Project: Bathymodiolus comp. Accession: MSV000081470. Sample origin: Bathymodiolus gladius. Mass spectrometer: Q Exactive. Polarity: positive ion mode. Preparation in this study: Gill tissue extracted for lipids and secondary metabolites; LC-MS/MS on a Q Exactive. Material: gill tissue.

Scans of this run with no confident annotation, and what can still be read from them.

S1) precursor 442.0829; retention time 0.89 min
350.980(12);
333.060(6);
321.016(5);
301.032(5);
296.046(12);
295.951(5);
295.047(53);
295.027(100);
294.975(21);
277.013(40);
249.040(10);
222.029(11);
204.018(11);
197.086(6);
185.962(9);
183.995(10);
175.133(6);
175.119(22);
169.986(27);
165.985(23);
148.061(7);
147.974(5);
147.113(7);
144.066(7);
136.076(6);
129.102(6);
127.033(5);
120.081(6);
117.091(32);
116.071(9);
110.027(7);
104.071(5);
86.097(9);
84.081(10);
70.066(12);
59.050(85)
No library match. Formula: undetermined. Small ions: 144.066 C6H10NO3+, 136.076 C8H10NO+, 129.102 C6H13N2O+, 120.081 C8H10N+, 117.091 C6H13O2+, 116.071 C5H10NO2+, 104.071 C4H10NO2+, 86.097 C5H12N+, 84.081 C5H10N+.

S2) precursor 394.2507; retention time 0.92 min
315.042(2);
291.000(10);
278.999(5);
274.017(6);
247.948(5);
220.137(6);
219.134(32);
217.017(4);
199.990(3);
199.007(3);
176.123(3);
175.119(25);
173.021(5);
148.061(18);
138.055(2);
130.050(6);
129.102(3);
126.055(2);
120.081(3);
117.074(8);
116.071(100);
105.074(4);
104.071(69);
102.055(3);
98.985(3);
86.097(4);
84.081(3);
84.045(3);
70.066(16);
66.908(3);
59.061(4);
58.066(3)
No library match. Formula: undetermined. Small ions: 130.050 C5H8NO3+, 116.071 C5H10NO2+, 104.071 C4H10NO2+, 70.066 C4H8N+. Often a marker: 70.066 (proline immonium); isomers are possible.

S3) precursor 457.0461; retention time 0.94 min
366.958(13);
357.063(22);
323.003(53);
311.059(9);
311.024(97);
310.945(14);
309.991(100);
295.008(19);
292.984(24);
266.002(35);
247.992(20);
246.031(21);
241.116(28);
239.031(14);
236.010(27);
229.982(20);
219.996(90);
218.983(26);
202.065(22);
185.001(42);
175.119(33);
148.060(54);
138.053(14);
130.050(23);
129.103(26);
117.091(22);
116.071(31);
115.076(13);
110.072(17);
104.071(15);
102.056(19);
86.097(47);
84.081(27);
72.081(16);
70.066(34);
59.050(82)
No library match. Formula: undetermined. Small ions: 130.050 C5H8NO3+, 129.103 C6H13N2O+, 117.091 C6H13O2+, 116.071 C5H10NO2+, 115.076 C6H11O2+, 110.072 C5H8N3+, 104.071 C4H10NO2+, 102.056 C4H8NO2+, 86.097 C5H12N+, 84.081 C5H10N+, 72.081 C4H10N+, 70.066 C4H8N+. Often a marker: 110.072 (histidine immonium), 86.097 (leucine or isoleucine immonium), 84.081 (lysine or pipecolate immonium); isomers are possible.

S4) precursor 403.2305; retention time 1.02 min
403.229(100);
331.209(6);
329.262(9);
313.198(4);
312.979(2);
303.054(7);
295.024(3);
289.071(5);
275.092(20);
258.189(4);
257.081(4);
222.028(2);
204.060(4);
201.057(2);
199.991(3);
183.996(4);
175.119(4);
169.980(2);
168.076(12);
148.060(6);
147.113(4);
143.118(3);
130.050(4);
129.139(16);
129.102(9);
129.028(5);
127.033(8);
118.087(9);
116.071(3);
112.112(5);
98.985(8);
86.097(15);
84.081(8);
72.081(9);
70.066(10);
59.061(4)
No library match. Formula: undetermined. Small ions: 147.113 C6H15N2O2+, 143.118 C7H15N2O+, 130.050 C5H8NO3+, 129.139 C7H17N2+, 129.102 C6H13N2O+, 118.087 C5H12NO2+, 116.071 C5H10NO2+, 112.112 C7H14N+, 86.097 C5H12N+, 84.081 C5H10N+, 72.081 C4H10N+, 70.066 C4H8N+, 59.061 C2H7N2+. Often a marker: 86.097 (leucine or isoleucine immonium), 84.081 (lysine or pipecolate immonium), 70.066 (proline immonium); isomers are possible.

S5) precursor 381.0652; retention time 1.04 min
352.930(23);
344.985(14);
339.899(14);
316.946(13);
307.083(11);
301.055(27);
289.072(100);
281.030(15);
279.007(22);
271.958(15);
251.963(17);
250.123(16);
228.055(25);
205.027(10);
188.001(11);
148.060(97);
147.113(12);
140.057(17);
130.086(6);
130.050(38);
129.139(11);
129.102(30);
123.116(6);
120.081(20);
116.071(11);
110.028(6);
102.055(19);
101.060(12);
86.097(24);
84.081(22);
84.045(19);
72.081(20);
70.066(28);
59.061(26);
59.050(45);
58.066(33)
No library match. Formula: undetermined. Small ions: 147.113 C6H15N2O2+, 130.086 C6H12NO2+, 130.050 C5H8NO3+, 129.139 C7H17N2+, 129.102 C6H13N2O+, 120.081 C8H10N+, 116.071 C5H10NO2+, 102.055 C4H8NO2+, 101.060 C5H9O2+, 86.097 C5H12N+, 84.081 C5H10N+, 84.045 C4H6NO+, 72.081 C4H10N+, 70.066 C4H8N+. Often a marker: 120.081 (phenylalanine immonium), 86.097 (leucine or isoleucine immonium), 84.081 (lysine or pipecolate immonium); isomers are possible.

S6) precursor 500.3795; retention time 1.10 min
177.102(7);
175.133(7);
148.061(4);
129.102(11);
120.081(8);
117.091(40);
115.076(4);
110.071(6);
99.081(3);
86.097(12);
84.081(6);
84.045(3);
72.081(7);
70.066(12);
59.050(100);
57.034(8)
Tentatively PPG (8), CC(O)COC(C)COC(C)COC(C)COC(C)COC(C)COC(C)COC(C)CO (C24H50O9, [M+NH4]+).
Assigned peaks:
  m/z 175.133 C9H19O3+
  m/z 117.091 C6H13O2+
  m/z 59.050 C3H7O+
  m/z 57.034 C3H5O+
Candidates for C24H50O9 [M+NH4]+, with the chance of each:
  PPG (8), CC(O)COC(C)COC(C)COC(C)COC(C)COC(C)COC(C)COC(C)CO (0.60)
  CC(O)COC(C)COC(C)COC(C)COCC(C)OCC(C)OCC(C)OCC(C)O (0.06)
  other (0.34)

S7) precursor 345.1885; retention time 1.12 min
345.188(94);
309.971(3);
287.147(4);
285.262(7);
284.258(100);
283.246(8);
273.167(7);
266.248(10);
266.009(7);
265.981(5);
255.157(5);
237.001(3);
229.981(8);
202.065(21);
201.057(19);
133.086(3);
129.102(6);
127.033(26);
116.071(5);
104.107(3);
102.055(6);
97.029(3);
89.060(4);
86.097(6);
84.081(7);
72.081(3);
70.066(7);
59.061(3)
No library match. Formula: undetermined. Small ions: 129.102 C6H13N2O+, 102.055 C4H8NO2+, 86.097 C5H12N+, 84.081 C5H10N+, 70.066 C4H8N+.

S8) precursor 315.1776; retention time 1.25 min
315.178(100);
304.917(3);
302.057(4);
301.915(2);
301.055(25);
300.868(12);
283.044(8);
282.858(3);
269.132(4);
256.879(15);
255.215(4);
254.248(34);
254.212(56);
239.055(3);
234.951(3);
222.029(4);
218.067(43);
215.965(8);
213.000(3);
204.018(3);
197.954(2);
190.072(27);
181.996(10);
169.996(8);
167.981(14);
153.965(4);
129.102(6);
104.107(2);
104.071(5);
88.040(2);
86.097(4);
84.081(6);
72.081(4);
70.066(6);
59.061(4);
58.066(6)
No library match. Formula: undetermined. Small ions: 129.102 C6H13N2O+, 104.071 C4H10NO2+, 86.097 C5H12N+, 84.081 C5H10N+, 72.081 C4H10N+, 70.066 C4H8N+, 59.061 C2H7N2+.

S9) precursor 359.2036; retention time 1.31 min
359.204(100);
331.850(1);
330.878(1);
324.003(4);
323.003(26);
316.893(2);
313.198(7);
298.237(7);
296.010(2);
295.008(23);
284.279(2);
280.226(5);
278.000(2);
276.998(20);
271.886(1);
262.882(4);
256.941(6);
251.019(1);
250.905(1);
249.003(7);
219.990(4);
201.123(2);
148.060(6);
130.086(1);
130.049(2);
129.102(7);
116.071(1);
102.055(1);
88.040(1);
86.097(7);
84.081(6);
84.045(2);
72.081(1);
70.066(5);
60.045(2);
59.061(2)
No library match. Formula: undetermined. Mass differences fit CH2O2 to 313.198. Small ions: 129.102 C6H13N2O+, 116.071 C5H10NO2+, 102.055 C4H8NO2+, 86.097 C5H12N+, 84.081 C5H10N+, 84.045 C4H6NO+, 70.066 C4H8N+, 59.061 C2H7N2+. Often a marker: 86.097 (leucine or isoleucine immonium), 84.081 (lysine or pipecolate immonium), 70.066 (proline immonium); isomers are possible.

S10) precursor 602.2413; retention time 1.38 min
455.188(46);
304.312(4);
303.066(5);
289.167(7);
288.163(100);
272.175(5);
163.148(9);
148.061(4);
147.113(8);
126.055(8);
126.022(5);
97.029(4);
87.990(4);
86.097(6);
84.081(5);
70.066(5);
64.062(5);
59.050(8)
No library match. Formula: undetermined. Small ions: 147.113 C6H15N2O2+, 126.055 C6H8NO2+, 86.097 C5H12N+.

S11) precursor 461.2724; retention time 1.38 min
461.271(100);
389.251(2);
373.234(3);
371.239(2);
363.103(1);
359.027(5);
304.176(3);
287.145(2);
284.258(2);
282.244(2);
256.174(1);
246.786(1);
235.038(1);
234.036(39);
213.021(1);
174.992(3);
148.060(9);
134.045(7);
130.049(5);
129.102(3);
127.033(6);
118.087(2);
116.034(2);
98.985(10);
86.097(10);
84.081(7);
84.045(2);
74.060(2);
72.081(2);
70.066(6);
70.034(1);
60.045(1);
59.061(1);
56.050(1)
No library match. Formula: undetermined. Small ions: 118.087 C5H12NO2+, 86.097 C5H12N+, 84.081 C5H10N+, 70.066 C4H8N+. Often a marker: 86.097 (leucine or isoleucine immonium), 84.081 (lysine or pipecolate immonium); isomers are possible.

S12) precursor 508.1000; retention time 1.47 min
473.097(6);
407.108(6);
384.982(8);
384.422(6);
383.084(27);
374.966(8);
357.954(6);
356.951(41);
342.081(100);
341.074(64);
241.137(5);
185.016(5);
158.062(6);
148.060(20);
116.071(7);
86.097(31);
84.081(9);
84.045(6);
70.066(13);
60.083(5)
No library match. Formula: undetermined. Small ions: 116.071 C5H10NO2+, 86.097 C5H12N+, 84.081 C5H10N+, 70.066 C4H8N+. Often a marker: 86.097 (leucine or isoleucine immonium); isomers are possible.

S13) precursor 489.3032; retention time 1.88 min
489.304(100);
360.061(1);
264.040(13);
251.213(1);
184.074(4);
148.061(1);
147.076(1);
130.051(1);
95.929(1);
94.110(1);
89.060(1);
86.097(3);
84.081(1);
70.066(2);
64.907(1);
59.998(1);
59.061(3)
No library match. Formula: undetermined. Small ions: 148.061 C5H10NO4+, 89.060 C4H9O2+, 86.097 C5H12N+, 84.081 C5H10N+, 70.066 C4H8N+, 59.061 C2H7N2+.

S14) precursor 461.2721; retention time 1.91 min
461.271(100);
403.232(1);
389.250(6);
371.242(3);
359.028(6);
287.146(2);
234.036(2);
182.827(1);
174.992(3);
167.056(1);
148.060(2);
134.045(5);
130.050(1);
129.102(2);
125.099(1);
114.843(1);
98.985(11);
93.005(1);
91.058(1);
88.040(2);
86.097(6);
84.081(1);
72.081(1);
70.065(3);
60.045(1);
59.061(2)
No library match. Formula: undetermined. Small ions: 130.050 C5H8NO3+, 88.040 C3H6NO2+, 86.097 C5H12N+, 84.081 C5H10N+, 72.081 C4H10N+, 70.065 C4H8N+, 60.045 C2H6NO+, 59.061 C2H7N2+. Often a marker: 86.097 (leucine or isoleucine immonium), 70.065 (proline immonium); isomers are possible.

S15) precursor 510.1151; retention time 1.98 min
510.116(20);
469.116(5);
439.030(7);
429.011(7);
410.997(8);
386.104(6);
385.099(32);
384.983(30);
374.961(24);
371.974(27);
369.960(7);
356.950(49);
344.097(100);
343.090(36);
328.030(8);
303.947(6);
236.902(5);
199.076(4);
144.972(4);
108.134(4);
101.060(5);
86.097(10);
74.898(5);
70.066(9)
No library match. Formula: undetermined. Small ions: 86.097 C5H12N+, 70.066 C4H8N+.

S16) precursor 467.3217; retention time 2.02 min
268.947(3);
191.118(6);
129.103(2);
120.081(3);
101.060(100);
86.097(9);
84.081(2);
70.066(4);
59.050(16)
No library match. Formula: undetermined. Small ions: 101.060 C5H9O2+, 86.097 C5H12N+.
